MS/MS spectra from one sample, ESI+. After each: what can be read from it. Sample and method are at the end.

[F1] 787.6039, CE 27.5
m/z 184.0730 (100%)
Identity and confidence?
Best ion formula, uncertain: C44H85NO8P+. Likely class: Glycerophospholipids. What was isolated is the M+1 isotope of that ion. The spectrum may be mixed. Retention 1245 s.

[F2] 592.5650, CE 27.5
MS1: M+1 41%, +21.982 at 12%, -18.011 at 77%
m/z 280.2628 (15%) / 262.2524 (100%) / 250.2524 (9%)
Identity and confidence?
Likely the lipid Cer 38:2;O2 (C38H73NO3, [M+H]+). Retention 1246 s.
Peak formulas, by exact mass: 280.2628: C18H34NO+; 262.2524: C18H32N+; 250.2524: C17H32N+

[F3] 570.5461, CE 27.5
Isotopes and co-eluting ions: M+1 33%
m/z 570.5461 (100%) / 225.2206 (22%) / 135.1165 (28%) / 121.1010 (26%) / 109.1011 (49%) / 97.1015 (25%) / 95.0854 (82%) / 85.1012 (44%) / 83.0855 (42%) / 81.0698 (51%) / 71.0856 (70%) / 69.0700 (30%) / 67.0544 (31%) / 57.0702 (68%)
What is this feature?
Small ions: 135.1165 C10H15+, 121.1010 C9H13+, 109.1011 C8H13+, 97.1015 C7H13+, 95.0854 C7H11+, 85.1012 C6H13+, 83.0855 C6H11+, 81.0698 C6H9+, 71.0856 C5H11+, 69.0700 C5H9+, 67.0544 C5H7+, 57.0702 C4H9+. Retention 1247 s.

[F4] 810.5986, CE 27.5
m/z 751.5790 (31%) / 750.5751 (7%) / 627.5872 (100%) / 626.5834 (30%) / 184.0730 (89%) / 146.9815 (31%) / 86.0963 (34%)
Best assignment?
Likely the lipid PC 36:1 (C44H86NO8P, [M+Na]+). Another ion of the same compound would help confirm this. The spectrum may be mixed. Retention 1249 s.
Peak formulas, by exact mass: 750.5751: C42H82NNaO6P+ (C2H4O2 lost); 626.5834: C40H77NNaO2+; 146.9815: C2H5NaO4P+; 86.0963: C5H12N+

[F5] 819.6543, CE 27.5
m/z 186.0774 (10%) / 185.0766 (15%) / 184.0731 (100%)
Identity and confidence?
Ion C45H92N2O8P+, likely [M+NH4]+ of C45H88NO8P; structure open. The spectrum may be mixed. Retention 1249 s.

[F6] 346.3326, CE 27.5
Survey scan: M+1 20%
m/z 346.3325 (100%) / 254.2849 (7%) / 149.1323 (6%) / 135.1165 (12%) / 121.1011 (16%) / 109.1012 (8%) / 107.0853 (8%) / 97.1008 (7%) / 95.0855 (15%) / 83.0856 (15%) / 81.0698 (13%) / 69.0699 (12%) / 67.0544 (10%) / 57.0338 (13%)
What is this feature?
Small ions: 135.1165 C10H15+, 121.1011 C9H13+, 109.1012 C8H13+, 107.0853 C8H11+, 97.1008 C7H13+, 95.0855 C7H11+, 83.0856 C6H11+, 81.0698 C6H9+, 69.0699 C5H9+, 67.0544 C5H7+, 57.0338 C3H5O+. Retention 1250 s.

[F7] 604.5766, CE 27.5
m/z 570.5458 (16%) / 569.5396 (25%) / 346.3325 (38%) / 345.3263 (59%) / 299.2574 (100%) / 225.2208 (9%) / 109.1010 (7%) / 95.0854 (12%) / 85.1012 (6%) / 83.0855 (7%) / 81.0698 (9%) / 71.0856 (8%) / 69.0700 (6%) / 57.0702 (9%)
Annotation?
Precursor loses H2O + NH3 to 569.5396. Small ions: 109.1010 C8H13+, 95.0854 C7H11+, 85.1012 C6H13+, 83.0855 C6H11+, 81.0698 C6H9+, 71.0856 C5H11+, 69.0700 C5H9+, 57.0702 C4H9+. Retention 1250 s.

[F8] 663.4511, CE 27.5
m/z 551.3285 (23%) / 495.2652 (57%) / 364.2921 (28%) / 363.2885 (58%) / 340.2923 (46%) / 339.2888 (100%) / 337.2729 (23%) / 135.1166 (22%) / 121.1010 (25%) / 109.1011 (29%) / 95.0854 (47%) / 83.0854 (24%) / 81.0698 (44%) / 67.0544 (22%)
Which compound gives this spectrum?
Ion C42H64O4P+, likely [M+H]+ of C42H63O4P; structure open. The spectrum may be mixed. Retention 1251 s.
Peak formulas, by exact mass: 551.3285: C34H48O4P+; 495.2652: C30H40O4P+; 135.1166: C10H15+; 121.1010: C9H13+; 109.1011: C8H13+; 95.0854: C7H11+; 83.0854: C6H11+; 81.0698: C6H9+; 67.0544: C5H7+
Possible structures for C42H63O4P [M+H]+ (probability): Tris(2,4-di-tert-butylphenyl)phosphate, CC(C)(C)c1ccc(OP(=O)(Oc2ccc(C(C)(C)C)cc2C(C)(C)C)Oc2ccc(C(C)(C)C)cc2C(C)(C)C)c(C(C)(C)C)c1: 0.28; tris(3,5-ditert-butylphenyl) phosphate, CC(C)(C)c1cc(OP(=O)(Oc2cc(C(C)(C)C)cc(C(C)(C)C)c2)Oc2cc(C(C)(C)C)cc(C(C)(C)C)c2)cc(C(C)(C)C)c1: 0.04; tris(2,5-ditert-butylphenyl) phosphate, CC(C)(C)c1ccc(C(C)(C)C)c(OP(=O)(Oc2cc(C(C)(C)C)ccc2C(C)(C)C)Oc2cc(C(C)(C)C)ccc2C(C)(C)C)c1: 0.03; not listed: 0.65

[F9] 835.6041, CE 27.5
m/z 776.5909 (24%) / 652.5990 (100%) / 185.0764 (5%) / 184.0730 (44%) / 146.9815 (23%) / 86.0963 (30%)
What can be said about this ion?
Likely the lipid PC 40:6 (C48H84NO8P, [M+H]+). What was isolated is the M+1 isotope of that ion. The spectrum may be mixed. Retention 1252 s.

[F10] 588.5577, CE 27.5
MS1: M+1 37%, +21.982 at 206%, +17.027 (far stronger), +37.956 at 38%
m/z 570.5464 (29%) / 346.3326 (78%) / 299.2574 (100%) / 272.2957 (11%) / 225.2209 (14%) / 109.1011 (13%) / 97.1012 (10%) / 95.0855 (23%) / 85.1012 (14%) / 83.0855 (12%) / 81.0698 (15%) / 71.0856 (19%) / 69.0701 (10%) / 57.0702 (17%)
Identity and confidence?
Precursor loses H2O to 570.5464. Small ions: 109.1011 C8H13+, 97.1012 C7H13+, 95.0855 C7H11+, 85.1012 C6H13+, 83.0855 C6H11+, 81.0698 C6H9+, 71.0856 C5H11+, 69.0701 C5H9+, 57.0702 C4H9+. Retention 1252 s.

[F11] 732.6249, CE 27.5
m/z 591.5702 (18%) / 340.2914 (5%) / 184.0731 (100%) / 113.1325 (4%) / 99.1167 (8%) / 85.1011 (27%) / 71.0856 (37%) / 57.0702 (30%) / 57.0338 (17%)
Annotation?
Ranked ion formulas (unconfirmed): C42H87NO6P+ 0.62. If C42H87NO6P+: assigned ions: 591.5702 C39H75O3+, 113.1325 C8H17+, 99.1167 C7H15+, 85.1011 C6H13+, 71.0856 C5H11+, 57.0702 C4H9+, 57.0338 C3H5O+. The spectrum may be mixed. Retention 1253 s.

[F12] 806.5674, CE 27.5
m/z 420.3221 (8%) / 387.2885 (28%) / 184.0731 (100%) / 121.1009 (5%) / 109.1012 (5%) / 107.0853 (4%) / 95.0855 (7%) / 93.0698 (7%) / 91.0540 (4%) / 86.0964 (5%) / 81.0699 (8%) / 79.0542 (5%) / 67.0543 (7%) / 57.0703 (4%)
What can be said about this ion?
Likely the lipid PC 38:6 (C46H80NO8P, [M+H]+). The spectrum may be mixed. Retention 1253 s.
Peak formulas, by exact mass: 420.3221: C22H47NO4P+; 387.2885: C25H39O3+; 121.1009: C9H13+; 109.1012: C8H13+; 107.0853: C8H11+; 95.0855: C7H11+; 93.0698: C7H9+; 91.0540: C7H7+; 86.0964: C5H12N+; 81.0699: C6H9+; 79.0542: C6H7+; 67.0543: C5H7+; 57.0703: C4H9+

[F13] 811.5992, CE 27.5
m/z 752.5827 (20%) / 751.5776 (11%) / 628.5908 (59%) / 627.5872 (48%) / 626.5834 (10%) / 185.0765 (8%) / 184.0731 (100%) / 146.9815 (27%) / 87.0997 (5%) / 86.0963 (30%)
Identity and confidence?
A weak lead: PC 38:4, C46H84NO8P, [M+H]+. What was isolated is the M+1 isotope of that ion. The spectrum may be mixed. Retention 1254 s.

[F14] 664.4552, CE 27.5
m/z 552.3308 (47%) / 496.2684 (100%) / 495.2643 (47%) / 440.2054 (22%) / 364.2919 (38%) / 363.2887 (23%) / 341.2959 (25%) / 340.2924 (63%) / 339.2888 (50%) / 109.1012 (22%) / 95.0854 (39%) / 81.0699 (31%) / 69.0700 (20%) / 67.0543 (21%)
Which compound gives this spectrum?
Best ion formula, uncertain: C42H64O4P+. What was isolated is the M+1 isotope of that ion. The spectrum may be mixed. Retention 1254 s.

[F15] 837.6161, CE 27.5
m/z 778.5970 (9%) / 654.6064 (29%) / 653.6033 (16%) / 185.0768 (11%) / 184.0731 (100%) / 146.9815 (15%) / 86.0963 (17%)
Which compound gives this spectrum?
Likely the lipid PC 40:5 (C48H86NO8P, [M+H]+). What was isolated is the M+1 isotope of that ion. The spectrum may be mixed. Retention 1256 s.

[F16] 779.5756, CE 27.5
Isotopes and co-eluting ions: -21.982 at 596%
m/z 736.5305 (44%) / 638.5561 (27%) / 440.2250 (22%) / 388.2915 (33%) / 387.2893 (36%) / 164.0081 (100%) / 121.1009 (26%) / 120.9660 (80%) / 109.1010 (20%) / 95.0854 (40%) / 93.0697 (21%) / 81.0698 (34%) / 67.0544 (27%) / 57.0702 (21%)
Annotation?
Precursor loses C2H8NO4P to 638.5561. Small ions: 121.1009 C9H13+, 109.1010 C8H13+, 95.0854 C7H11+, 93.0697 C7H9+, 81.0698 C6H9+, 67.0544 C5H7+, 57.0702 C4H9+. Retention 1257 s.

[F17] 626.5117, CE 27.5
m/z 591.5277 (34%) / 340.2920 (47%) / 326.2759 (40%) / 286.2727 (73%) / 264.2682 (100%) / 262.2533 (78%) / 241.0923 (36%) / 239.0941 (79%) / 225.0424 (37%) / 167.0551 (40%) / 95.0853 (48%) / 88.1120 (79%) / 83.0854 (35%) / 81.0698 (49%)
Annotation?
Small ions: 95.0853 C7H11+, 88.1120 C5H14N+, 83.0854 C6H11+, 81.0698 C6H9+. Retention 1257 s.

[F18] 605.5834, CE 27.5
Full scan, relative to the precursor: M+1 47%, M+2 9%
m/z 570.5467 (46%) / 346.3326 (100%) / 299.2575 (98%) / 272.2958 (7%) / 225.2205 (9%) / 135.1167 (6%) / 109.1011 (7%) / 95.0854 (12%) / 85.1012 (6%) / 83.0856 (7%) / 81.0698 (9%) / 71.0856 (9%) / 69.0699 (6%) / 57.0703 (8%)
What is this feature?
Precursor loses H2O + NH3 to 570.5467. Small ions: 135.1167 C10H15+, 109.1011 C8H13+, 95.0854 C7H11+, 85.1012 C6H13+, 83.0856 C6H11+, 81.0698 C6H9+, 71.0856 C5H11+, 69.0699 C5H9+, 57.0703 C4H9+. Retention 1258 s.

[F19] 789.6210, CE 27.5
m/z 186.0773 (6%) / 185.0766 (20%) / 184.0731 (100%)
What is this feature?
Likely the lipid PC 36:1 (C44H86NO8P, [M+H]+). What was isolated is the M+1 isotope of that ion. The spectrum may be mixed. Retention 1259 s.

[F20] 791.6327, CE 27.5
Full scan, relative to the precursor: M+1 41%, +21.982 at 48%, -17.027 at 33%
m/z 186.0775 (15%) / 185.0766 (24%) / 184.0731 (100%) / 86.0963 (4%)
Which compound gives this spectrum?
Ion formula C44H89NO8P+; adduct and structure open. Likely class: Glycerophospholipids. What was isolated is the M+1 isotope of that ion. Retention 1260 s.

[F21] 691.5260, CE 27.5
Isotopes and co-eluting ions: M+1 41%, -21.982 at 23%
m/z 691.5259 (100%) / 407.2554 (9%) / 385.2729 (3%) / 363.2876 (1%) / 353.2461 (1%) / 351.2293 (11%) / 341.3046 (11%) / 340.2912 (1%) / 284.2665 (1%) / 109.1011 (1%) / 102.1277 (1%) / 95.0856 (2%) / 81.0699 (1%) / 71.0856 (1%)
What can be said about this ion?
Best ion formula, uncertain: C43H72NaO5+. Retention 1260 s.
Peak formulas, by exact mass: 691.5259: C43H72NaO5+ precursor; 407.2554: C25H36NaO3+; 385.2729: C25H37O3+; 353.2461: C24H33O2+; 351.2293: C22H32NaO2+; 341.3046: C21H41O3+; 109.1011: C8H13+; 95.0856: C7H11+; 81.0699: C6H9+; 71.0856: C5H11+

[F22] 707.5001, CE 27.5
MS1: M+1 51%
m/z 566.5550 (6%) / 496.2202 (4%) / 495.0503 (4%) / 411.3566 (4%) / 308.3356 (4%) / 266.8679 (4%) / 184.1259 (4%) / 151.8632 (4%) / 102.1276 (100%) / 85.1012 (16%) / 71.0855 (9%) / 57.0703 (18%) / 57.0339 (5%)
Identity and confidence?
Ion formula C43H72KO5+; adduct and structure open. Another ion of the same compound would help confirm this. Much of the strong signal is not assigned to this ion. Retention 1261 s.

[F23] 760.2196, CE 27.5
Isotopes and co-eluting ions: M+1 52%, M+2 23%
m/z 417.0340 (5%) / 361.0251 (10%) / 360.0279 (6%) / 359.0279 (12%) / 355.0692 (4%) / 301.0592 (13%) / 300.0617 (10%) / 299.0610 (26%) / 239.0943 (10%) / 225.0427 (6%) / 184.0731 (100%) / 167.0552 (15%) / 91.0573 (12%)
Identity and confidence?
Reads as siloxane background ion. Retention 1262 s.

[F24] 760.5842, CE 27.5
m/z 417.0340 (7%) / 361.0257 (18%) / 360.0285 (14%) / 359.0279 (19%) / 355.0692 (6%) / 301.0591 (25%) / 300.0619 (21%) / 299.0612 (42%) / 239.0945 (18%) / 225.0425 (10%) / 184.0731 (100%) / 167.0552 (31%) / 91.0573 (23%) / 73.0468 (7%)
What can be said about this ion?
Ion C42H83NO8P+, likely [M+H]+ of C42H82NO8P; structure open. The spectrum may be mixed. Retention 1262 s.

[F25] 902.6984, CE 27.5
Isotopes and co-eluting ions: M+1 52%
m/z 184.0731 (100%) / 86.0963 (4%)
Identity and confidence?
Likely the lipid PC O-46:7 (C54H96NO7P, [M+H]+). Retention 1262 s.
Peak formulas, by exact mass: 86.0963: C5H12N+

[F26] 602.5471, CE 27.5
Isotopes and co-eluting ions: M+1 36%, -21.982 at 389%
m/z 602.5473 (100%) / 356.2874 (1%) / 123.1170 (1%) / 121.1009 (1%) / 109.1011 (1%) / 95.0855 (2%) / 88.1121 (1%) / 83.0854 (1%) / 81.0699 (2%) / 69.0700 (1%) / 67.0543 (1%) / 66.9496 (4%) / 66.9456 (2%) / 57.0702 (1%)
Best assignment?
Ion formula C37H73NNaO3+; adduct and structure open. Likely class: Sphingolipids. Another ion of the same compound would help confirm this. Retention 1264 s.
Peak formulas, by exact mass: 602.5473: C37H73NNaO3+ precursor; 123.1170: C9H15+; 121.1009: C9H13+; 109.1011: C8H13+; 95.0855: C7H11+; 88.1121: C5H14N+; 83.0854: C6H11+; 81.0699: C6H9+; 69.0700: C5H9+; 67.0543: C5H7+; 57.0702: C4H9+

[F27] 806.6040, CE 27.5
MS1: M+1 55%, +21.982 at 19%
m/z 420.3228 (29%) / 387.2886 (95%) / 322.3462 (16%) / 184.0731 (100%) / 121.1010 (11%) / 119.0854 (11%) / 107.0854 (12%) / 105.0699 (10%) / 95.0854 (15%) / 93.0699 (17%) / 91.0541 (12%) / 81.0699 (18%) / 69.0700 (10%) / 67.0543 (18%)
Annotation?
Best ion formula, uncertain: C47H85NO7P+. Likely class: Glycerophospholipids. Retention 1264 s.
Peak formulas, by exact mass: 420.3228: C22H47NO4P+; 387.2886: C25H39O3+; 322.3462: C22H44N+; 121.1010: C9H13+; 119.0854: C9H11+; 107.0854: C8H11+; 105.0699: C8H9+; 95.0854: C7H11+; 93.0699: C7H9+; 91.0541: C7H7+; 81.0699: C6H9+; 69.0700: C5H9+; 67.0543: C5H7+

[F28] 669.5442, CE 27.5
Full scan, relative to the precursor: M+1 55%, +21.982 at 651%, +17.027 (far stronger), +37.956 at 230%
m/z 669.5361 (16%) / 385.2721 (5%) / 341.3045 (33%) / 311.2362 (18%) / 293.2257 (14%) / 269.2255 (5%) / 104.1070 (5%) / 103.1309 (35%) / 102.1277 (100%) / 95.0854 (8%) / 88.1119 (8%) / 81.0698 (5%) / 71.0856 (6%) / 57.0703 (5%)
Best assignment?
Ion formula C43H73O5+; adduct and structure open. Much of the strong signal is not assigned to this ion. Retention 1265 s.

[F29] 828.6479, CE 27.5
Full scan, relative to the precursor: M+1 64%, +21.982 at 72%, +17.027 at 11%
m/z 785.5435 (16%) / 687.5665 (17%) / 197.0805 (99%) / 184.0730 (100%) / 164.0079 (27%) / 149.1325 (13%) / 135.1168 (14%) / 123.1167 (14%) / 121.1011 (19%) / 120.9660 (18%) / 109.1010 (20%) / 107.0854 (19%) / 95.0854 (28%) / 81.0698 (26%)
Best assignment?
Ion formula C47H91NO8P+; adduct and structure open. Likely class: Glycerophospholipids. A better scan would help confirm this. Retention 1265 s.
Peak formulas, by exact mass: 687.5665: C40H80O6P+; 197.0805: C10H13O4+; 149.1325: C11H17+; 135.1168: C10H15+; 123.1167: C9H15+; 121.1011: C9H13+; 109.1010: C8H13+; 107.0854: C8H11+; 95.0854: C7H11+; 81.0698: C6H9+

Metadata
Acquired on: Thermo Q Exactive Orbitrap
Study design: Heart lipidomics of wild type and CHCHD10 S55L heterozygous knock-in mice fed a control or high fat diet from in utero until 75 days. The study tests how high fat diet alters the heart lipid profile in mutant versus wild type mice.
Method: positive mode
Run type: pooled QC
Sample metadata: chromatography: Reversed phase; Imtakt Cadenza CD-C18 (150 x 2.1mm, 3um); material: Heart; sample source: Heart
Study: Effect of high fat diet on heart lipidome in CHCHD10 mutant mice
